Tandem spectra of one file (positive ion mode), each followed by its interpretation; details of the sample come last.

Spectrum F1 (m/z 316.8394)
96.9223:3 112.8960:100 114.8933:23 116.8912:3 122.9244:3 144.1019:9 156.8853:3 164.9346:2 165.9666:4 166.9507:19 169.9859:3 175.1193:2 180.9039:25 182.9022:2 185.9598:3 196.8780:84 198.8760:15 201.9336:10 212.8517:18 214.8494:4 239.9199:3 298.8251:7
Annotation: Reads as inorganic or metal-containing ion. It comes off at 0.3 min.

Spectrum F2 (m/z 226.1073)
84.9125:3 85.0295:2 90.9772:8 94.0656:100[C6H8N+] 95.0619:5 95.0688:9 96.0448:69[C5H6NO+] 96.9231:3 98.9194:5 110.0613:2 110.0716:8 112.8960:9 114.8933:39 115.0405:2 133.0496:4 156.0768:4 167.0311:4 168.9658:3 169.9859:6 172.9544:4
Annotation: C11H16NO4+; most likely C11H15NO4 as [M+H]+. No structure assigned. It comes off at 0.3 min.

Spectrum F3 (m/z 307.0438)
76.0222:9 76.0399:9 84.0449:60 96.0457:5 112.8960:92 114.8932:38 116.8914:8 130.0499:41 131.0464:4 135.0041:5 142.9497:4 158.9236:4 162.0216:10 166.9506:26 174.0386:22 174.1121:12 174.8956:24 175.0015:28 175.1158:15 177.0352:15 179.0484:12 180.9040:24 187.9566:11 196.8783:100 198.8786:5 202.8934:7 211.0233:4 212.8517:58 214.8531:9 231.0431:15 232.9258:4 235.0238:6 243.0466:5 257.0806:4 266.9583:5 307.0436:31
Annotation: Losses from the precursor: C5H8O4 to 175.0015. Low-mass fragments fit 130.0499 C5H8NO3+, 96.0457 C5H6NO+, 84.0449 C4H6NO+, 76.0399 C2H6NO2+. Commonly read as 84.0449 (glutamate or glutamine fragment), though other structures fit. It comes off at 0.4 min.

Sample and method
Organism: Homo sapiens
Acquired on: Q Exactive
Study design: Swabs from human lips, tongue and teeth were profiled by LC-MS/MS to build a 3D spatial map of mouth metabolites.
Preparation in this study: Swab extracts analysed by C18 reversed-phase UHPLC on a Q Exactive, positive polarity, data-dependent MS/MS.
Material: mouth swab
Method: C18 RP-UHPLC, Q Exactive, positive mode
Title: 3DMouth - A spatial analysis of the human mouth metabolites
